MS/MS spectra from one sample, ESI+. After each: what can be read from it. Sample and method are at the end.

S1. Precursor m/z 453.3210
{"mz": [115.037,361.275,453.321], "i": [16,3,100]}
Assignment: Ion C24H46NaO6+, likely [M+Na]+ of C24H46O6; structure open. (p = 0.99). Elutes at 7.1 min.
Assigned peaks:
115.037 C3H8NaO3+
361.275 C23H37O3+ (loss of CH9NaO3)
453.321 C24H46NaO6+ (precursor)

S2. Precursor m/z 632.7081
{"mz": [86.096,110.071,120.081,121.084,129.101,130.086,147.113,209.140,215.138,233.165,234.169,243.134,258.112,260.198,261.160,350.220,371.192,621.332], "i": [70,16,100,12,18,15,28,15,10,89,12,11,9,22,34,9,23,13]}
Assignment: By mass alone: 147.113 C6H15N2O2+, 120.081 C8H10N+, 86.096 C5H12N+. No confident formula. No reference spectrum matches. Elutes at 4.5 min.

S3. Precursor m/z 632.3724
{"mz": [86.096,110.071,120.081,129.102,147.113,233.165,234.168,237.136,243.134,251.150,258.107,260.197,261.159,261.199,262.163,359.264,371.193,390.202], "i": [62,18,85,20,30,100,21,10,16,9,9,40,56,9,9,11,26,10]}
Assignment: By mass alone: 120.081 C8H10N+, 86.096 C5H12N+. No confident formula. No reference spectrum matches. Elutes at 4.5 min.

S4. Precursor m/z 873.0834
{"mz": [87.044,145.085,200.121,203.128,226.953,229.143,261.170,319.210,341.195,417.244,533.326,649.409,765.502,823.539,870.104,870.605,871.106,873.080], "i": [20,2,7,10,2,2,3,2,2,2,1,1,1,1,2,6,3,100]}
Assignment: By mass alone: 87.044 C4H7O2+. No confident formula. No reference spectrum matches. Elutes at 10.7 min.

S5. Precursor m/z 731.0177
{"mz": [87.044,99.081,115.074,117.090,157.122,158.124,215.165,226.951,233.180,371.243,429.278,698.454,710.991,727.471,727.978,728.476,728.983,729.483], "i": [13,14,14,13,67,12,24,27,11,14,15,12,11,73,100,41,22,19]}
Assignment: By mass alone: 99.081 C6H11O+, 87.044 C4H7O2+. No confident formula. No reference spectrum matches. Elutes at 10.4 min.

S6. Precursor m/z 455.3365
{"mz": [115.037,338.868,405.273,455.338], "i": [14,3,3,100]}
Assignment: Ion C24H48NaO6+, likely [M+Na]+ of C24H48O6; structure open. This scan alone may not settle the call. (p = 0.79). Elutes at 7.5 min.
Assigned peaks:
115.037 C3H8NaO3+
455.338 C24H48NaO6+ (precursor)

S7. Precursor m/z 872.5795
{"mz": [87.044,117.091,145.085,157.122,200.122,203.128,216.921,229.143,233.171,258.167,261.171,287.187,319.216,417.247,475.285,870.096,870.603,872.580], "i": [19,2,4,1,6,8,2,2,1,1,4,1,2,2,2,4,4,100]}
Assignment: By mass alone: 117.091 C6H13O2+, 87.044 C4H7O2+. No confident formula. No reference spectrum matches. Elutes at 10.7 min.

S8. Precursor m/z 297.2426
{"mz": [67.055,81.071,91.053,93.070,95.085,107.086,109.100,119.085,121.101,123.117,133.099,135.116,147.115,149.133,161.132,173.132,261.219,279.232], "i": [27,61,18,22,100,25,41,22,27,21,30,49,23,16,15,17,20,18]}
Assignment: Tentatively the lipid FA 18:1;O2 (C18H34O4, [M+H-H2O]+). (p = 0.54). Elutes at 5.8 min.
Assigned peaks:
67.055 C5H7+
81.071 C6H9+
91.053 C7H7+
93.070 C7H9+
95.085 C7H11+
107.086 C8H11+ (loss of C10H22O3)
119.085 C9H11+ (loss of C9H22O3)
121.101 C9H13+ (loss of C9H20O3)
123.117 C9H15+ (loss of C9H18O3)
135.116 C10H15+ (loss of C8H18O3)
149.133 C11H17+ (loss of C7H16O3)
161.132 C12H17+ (loss of C6H16O3)
279.232 C18H31O2+ (loss of H2O)

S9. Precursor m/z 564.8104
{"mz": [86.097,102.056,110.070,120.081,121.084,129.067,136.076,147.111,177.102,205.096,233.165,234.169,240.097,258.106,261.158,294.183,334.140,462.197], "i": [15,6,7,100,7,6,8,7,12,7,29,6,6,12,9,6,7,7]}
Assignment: By mass alone: 120.081 C8H10N+, 102.056 C4H8NO2+, 86.097 C5H12N+. No confident formula. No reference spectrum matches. Elutes at 4.4 min.

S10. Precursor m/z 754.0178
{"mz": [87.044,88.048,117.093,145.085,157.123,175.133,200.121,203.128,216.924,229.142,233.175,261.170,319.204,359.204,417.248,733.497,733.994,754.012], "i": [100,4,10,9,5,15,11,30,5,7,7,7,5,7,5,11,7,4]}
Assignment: By mass alone: 157.123 C9H17O2+, 87.044 C4H7O2+. No confident formula. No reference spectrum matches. Elutes at 10.0 min.

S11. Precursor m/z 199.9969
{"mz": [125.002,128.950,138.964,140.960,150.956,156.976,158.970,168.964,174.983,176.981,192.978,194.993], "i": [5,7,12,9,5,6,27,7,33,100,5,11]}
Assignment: Reads as inorganic or metal-containing ion. (p = 0.80). Elutes at 4.9 min.

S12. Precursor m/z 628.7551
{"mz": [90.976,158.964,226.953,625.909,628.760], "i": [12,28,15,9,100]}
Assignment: Reads as inorganic or metal-containing ion. (p = 0.80). Elutes at 11.0 min.

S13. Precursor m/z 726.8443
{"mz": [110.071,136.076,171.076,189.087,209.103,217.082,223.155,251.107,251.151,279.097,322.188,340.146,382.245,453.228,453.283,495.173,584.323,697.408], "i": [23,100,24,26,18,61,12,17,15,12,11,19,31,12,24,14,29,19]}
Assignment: By mass alone: 171.076 C7H11N2O3+. No confident formula. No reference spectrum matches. Elutes at 4.5 min.

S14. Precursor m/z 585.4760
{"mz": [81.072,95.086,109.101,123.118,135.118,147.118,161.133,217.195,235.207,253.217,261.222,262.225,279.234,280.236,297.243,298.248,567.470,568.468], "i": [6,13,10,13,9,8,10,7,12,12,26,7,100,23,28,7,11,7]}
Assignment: Tentative composition C34H65O7+. Elutes at 7.6 min.

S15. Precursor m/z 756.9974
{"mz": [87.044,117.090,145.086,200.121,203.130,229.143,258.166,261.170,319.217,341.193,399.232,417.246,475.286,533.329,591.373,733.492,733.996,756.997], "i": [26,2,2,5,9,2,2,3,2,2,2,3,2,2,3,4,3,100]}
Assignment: By mass alone: 145.086 C7H13O3+, 87.044 C4H7O2+. No confident formula. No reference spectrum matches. Elutes at 10.0 min.

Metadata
Sample origin: Mus musculus
Instrument: maXis
Study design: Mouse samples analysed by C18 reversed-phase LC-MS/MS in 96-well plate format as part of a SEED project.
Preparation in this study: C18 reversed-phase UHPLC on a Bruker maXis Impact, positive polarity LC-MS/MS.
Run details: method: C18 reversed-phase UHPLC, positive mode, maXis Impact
Data set: SEED - select analysis files
MassIVE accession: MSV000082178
